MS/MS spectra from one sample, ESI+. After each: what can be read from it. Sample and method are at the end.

MsmsSpectrum(title="S1", parent_mz=416.2994, masses=[120.064,102.055,380.278,334.275,95.084,135.117,279.229,165.126,133.100,153.093,109.098,149.129,147.118,103.056,243.212,163.149,150.138,261.217,352.159,163.109,99.047,161.131,121.068,335.277,381.277,123.119,233.223,172.078], heights=[100,65,30,23,16,16,14,12,11,10,9,9,9,8,8,8,7,7,7,7,6,6,6,6,6,6,6,5], annotation=["","C4H8NO2+","C22H38NO4+","C21H36NO2+","C7H11+","C10H15+","C18H31O2+","C11H17O+","C10H13+","","","","","","","C12H19+","","","","","","C12H17+","","","","","",""])
Annotation: Ion C22H42NO6+, likely [M+H]+ of C22H41NO6; structure open. Estimated probability 0.83. Retention time: 4.8 min.
Candidates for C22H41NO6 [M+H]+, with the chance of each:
CC(O)C(NC(=O)CCCCCCCCCCCCCCCCC(=O)O)C(=O)O (in silico): 0.11
CC(O)CCCCCCC1OC1CCCCCCCC(=O)NC(C(=O)O)C(C)O (in silico): 0.03
other: 0.86

MsmsSpectrum(title="S2", parent_mz=422.2898, masses=[120.081,166.086,121.082,123.117,338.270,183.052,137.133,181.153,380.262,422.287,121.099,157.101,404.213,160.077,152.033,174.100,162.074,95.094,121.060,175.146,165.026,166.045,136.934,221.146,262.248,161.091,274.165,139.111], heights=[100,47,26,15,14,9,9,9,9,9,9,8,8,8,8,8,8,8,7,7,7,6,6,6,6,6,6,6], annotation=["C8H10N+","C9H12NO2+","","C9H15+","C20H36NO3+","","C10H17+","","","C24H40NO5+ (precursor)","","C12H13+","","","C7H6NO3+","","","","","C13H19+","","","","","","","C13H24NO5+","C9H15O+"])
Annotation: Tentative composition C24H40NO5+. Estimated probability 0.84. Retention time: 4.9 min.

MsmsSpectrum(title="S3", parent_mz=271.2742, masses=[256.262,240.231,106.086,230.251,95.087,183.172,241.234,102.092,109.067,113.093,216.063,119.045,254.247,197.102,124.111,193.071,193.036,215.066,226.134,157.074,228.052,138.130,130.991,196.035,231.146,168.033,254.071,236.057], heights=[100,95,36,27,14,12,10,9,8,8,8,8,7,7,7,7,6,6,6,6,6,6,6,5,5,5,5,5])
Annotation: Neutral losses: CH5N to 240.231. Retention time: 4.9 min.

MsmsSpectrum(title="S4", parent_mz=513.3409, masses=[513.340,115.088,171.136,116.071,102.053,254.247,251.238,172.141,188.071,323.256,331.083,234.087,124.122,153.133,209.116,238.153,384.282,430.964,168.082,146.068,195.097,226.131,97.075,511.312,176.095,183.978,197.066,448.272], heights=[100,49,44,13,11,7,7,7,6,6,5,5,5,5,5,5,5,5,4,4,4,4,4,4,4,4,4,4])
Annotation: Small ions: 116.071 C5H10NO2+, 115.088 C5H11N2O+. Retention time: 5.2 min.

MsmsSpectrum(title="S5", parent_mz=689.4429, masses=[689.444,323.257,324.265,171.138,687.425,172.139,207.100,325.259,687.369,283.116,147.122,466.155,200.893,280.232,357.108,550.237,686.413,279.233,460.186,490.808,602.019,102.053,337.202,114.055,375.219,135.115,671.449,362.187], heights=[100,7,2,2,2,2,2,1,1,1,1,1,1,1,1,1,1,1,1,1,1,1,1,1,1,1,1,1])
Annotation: Small ions: 171.138 C10H19O2+, 114.055 C5H8NO2+. Retention time: 5.2 min.

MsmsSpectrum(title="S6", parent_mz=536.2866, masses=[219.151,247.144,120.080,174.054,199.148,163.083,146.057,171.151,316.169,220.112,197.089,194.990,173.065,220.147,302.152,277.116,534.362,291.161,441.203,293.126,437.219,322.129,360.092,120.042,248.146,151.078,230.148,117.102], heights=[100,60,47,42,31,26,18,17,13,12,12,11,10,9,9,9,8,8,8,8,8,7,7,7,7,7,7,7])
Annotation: Small ions: 117.102 C5H13N2O+. Retention time: 5.4 min.

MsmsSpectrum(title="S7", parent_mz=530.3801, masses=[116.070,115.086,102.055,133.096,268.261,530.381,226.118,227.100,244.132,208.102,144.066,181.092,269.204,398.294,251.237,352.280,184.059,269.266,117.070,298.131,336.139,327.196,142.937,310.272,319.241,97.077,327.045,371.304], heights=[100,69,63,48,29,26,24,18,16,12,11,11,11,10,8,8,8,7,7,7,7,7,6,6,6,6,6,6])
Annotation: Small ions: 133.096 C5H13N2O2+, 117.070 C9H9+, 116.070 C5H10NO2+, 115.086 C5H11N2O+, 102.055 C4H8NO2+, 97.077 C5H9N2+. Retention time: 5.4 min.

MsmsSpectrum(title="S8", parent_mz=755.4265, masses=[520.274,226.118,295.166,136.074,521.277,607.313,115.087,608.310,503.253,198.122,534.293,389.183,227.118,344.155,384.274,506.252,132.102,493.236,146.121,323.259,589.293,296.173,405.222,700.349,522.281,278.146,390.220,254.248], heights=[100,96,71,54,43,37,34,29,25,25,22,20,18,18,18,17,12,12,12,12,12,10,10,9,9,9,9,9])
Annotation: Small ions: 132.102 C6H14NO2+, 115.087 C5H11N2O+. Retention time: 5.4 min.

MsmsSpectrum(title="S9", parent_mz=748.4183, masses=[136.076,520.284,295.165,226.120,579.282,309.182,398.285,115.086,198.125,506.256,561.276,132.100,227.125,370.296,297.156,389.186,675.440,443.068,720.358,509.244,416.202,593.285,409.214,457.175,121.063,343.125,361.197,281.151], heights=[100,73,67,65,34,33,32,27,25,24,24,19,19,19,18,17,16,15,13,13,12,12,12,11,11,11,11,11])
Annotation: Small ions: 136.076 C8H10NO+, 115.086 C5H11N2O+. Commonly read as 136.076 (tyrosine immonium), though other structures fit. Retention time: 5.4 min.

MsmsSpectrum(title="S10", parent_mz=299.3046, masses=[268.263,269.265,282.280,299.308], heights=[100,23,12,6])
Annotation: Neutral losses: CH5N to 268.263. Candidate ion formulas, none certain: C18H39N2O+ (score 0.76, explains 35%). Top candidate: [M+H]+ of C18H38N2O. If C18H39N2O+: fragment formulas: 282.280 C18H36NO+, 268.263 C17H34NO+. Retention time: 5.5 min.

MsmsSpectrum(title="S11", parent_mz=388.2697, masses=[130.049,148.059,120.079,102.056,109.100,95.085,166.084,205.194,131.054,223.209,167.087,124.118,188.096,145.083,103.056,149.135,136.119,145.045,293.074,111.080,287.941,119.998,111.113,155.104,203.082,137.132,144.044,304.177], heights=[100,75,57,29,20,19,14,9,9,9,8,7,7,7,6,6,6,6,6,6,6,5,5,5,5,5,5,5], annotation=["C5H8NO3+","","C8H10N+","","C8H13+","C7H11+","","C15H25+","","","","","","","","","","","","C7H11O+","","","","","","C10H17+","C9H6NO+","C14H26NO6+"])
Annotation: Ion C20H38NO6+, likely [M+H]+ of C20H37NO6; structure open. Likely class: Carboxylic acids and derivatives. Estimated probability 0.83. Retention time: 5.6 min.
Candidates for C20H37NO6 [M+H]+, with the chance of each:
CCCCCCCCCCCCC(O)CC(=O)NC(CCC(=O)O)C(=O)O (in silico): 0.11
other: 0.89

MsmsSpectrum(title="S12", parent_mz=273.1039, masses=[185.069,167.061,186.073,140.049,245.108,213.069,146.060,196.100,214.069,190.961,257.112,214.096,247.125,243.085,255.091,107.012,159.064,271.115,172.101,191.056,241.065,118.063,130.065,256.092,246.110,188.099], heights=[100,43,15,13,11,10,7,6,6,6,5,5,5,5,5,4,4,4,4,4,4,4,4,4,4,3], annotation=["C11H9N2O+","C11H7N2+","","C10H6N+","C17H13N2+","C17H9+","C9H8NO+","","","","","","","","C18H11N2+","","","","","","","","","","",""])
Annotation: [M+H]+ of C18H12N2O; best candidate, uncertain: phenyl(9H-pyrido[3,4-b]indol-1-yl)methanone, O=C(c1ccccc1)c1nccc2c1[nH]c1ccccc12. Estimated probability 0.52. Retention time: 5.7 min.
Candidates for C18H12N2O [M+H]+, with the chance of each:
phenyl(9H-pyrido[3,4-b]indol-1-yl)methanone, O=C(c1ccccc1)c1nccc2c1[nH]c1ccccc12: 0.52
phenyl(pyrazino[1,2-a]indol-1-yl)methanone, O=C(c1ccccc1)c1nccn2c1cc1ccccc12: 0.04
phenyl(pyrrolo[1,2-a]quinoxalin-4-yl)methanone, O=C(c1ccccc1)c1nc2ccccc2n2cccc12: 0.03
other: 0.41

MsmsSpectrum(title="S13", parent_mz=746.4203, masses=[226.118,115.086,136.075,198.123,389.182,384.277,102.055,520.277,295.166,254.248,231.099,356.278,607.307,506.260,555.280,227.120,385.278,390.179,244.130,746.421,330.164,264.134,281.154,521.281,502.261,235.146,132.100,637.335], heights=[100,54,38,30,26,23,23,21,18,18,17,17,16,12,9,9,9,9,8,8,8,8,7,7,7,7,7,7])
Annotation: Small ions: 115.086 C5H11N2O+, 102.055 C4H8NO2+. Retention time: 5.7 min.

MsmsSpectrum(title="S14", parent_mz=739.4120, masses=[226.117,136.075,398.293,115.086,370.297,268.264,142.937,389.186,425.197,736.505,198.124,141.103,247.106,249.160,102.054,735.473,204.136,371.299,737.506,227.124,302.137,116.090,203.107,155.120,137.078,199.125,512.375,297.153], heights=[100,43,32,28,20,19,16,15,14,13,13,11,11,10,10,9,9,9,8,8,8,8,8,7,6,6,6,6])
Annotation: Small ions: 141.103 C7H13N2O+, 115.086 C5H11N2O+, 102.054 C4H8NO2+. Retention time: 5.8 min.

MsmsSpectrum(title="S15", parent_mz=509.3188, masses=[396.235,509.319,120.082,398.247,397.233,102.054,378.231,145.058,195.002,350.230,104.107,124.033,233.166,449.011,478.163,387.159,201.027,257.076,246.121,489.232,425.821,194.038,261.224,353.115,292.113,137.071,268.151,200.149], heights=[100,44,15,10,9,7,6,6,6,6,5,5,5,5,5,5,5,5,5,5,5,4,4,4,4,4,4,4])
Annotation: Small ions: 104.107 C5H14NO+, 102.054 C4H8NO2+. Retention time: 5.9 min.

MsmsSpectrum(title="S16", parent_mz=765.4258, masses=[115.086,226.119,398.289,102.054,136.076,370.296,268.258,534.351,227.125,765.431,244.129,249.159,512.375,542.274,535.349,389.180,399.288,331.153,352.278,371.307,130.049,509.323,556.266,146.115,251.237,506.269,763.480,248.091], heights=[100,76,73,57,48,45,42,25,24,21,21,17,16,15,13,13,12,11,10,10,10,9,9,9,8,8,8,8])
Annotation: Small ions: 115.086 C5H11N2O+, 102.054 C4H8NO2+. Retention time: 5.9 min.

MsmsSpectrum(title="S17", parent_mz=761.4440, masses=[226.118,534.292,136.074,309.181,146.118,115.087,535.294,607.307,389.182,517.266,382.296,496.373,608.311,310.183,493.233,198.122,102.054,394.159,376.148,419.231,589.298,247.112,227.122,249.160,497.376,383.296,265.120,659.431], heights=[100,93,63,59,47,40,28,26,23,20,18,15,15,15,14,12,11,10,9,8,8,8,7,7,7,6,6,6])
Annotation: Small ions: 115.087 C5H11N2O+, 102.054 C4H8NO2+. Retention time: 6.0 min.

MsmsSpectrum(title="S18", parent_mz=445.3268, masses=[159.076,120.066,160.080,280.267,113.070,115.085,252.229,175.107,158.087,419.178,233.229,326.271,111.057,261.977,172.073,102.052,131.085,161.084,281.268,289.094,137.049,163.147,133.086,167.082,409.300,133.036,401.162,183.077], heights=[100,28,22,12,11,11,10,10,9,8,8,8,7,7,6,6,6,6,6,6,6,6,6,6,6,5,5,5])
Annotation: Small ions: 120.066 C4H10NO3+, 115.085 C5H11N2O+. Retention time: 6.2 min.

MsmsSpectrum(title="S19", parent_mz=504.3404, masses=[504.342,137.069,486.322,268.295,390.262,137.048,159.041,138.041,329.268,173.070,102.056,248.099,284.915,171.057,231.092,501.355,250.087,267.098,283.109,362.265,315.171,199.171,216.028,242.109,287.046,342.208,277.035,122.026], heights=[100,27,4,3,3,3,3,3,3,2,2,2,2,2,2,2,2,2,2,2,2,2,2,2,2,2,2,2], annotation=["C26H47N3NaO5+ (precursor)","","","","","","","","C19H37O4+","C10H9N2O+","C4H8NO2+","C10H15N3NaO3+","","","","","","","","","","","","C8H17N3NaO4+","","","",""])
Annotation: Ion C26H47N3NaO5+, likely [M+Na]+ of C26H47N3O5; structure open. Another ion of the same compound would help confirm this. Estimated probability 0.76. Retention time: 6.3 min.

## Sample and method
Sample origin: Actinomycetes
Title: T ISH SEVEN STRAIN MODELLING
